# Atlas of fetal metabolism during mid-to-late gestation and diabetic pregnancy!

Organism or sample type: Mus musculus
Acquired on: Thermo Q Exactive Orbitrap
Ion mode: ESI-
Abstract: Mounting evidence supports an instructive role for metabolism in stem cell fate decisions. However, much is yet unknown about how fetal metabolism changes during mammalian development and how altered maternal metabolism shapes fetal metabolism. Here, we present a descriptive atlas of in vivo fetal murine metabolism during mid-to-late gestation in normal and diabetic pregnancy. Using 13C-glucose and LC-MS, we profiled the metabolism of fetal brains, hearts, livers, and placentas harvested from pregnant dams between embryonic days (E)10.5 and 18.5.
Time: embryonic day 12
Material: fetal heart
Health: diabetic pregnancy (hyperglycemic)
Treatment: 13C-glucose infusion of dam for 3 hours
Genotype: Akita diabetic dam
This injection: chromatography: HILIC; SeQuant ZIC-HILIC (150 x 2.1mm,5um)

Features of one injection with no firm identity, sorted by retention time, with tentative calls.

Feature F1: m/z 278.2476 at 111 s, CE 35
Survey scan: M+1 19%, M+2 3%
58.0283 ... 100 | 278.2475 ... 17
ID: Best ion formula, uncertain: C18H32NO-. Much of the strong signal is not assigned to this ion.

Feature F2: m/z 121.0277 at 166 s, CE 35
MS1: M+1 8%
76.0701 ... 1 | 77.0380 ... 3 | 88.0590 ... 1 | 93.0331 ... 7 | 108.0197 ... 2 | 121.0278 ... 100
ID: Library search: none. No confident formula. Mass differences fit CO to 93.0331, CO2 to 77.0380. By mass alone: 108.0197 C4H2N3O-.

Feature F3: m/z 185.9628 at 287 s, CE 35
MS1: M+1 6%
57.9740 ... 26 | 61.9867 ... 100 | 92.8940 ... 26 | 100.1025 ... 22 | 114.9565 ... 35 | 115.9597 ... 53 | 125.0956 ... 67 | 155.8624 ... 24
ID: Likely inorganic or metal-containing ion.

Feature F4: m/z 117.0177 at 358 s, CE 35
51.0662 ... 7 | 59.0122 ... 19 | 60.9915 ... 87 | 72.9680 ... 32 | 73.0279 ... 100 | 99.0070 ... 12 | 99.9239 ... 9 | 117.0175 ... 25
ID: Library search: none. No confident formula. Mass differences fit CO2 to 73.0279. The spectrum may be mixed.

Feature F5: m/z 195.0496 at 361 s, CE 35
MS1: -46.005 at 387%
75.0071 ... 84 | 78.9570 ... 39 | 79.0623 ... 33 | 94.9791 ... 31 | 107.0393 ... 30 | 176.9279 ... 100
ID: The ion is C6H11O7-. A better scan would help confirm this. Much of the strong signal is not assigned to this ion.

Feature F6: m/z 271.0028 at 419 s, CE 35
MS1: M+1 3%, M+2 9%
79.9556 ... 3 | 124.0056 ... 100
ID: Best ion formula, uncertain: C4H12N2NaO6S2-. This ion alone may not settle the call. Much of the strong signal is not assigned to this ion.

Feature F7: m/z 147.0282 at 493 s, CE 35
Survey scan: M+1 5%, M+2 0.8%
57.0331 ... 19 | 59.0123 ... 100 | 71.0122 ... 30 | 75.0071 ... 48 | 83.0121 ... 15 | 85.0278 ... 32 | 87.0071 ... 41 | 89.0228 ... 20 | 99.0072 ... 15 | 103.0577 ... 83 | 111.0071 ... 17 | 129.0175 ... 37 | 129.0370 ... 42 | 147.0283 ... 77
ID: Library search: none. No confident formula. Mass differences fit H2O to 129.0175, 2 H2O to 111.0071, C2H4O2 to 87.0071, CH2O2 + H2O to 83.0121.

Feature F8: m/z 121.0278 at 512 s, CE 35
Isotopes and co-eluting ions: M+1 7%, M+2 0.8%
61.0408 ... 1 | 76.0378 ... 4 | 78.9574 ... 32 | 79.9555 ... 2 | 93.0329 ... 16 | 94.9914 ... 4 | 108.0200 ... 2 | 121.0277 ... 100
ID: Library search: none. No confident formula. Mass differences fit CO to 93.0329. By mass alone: 108.0200 C4H2N3O-.
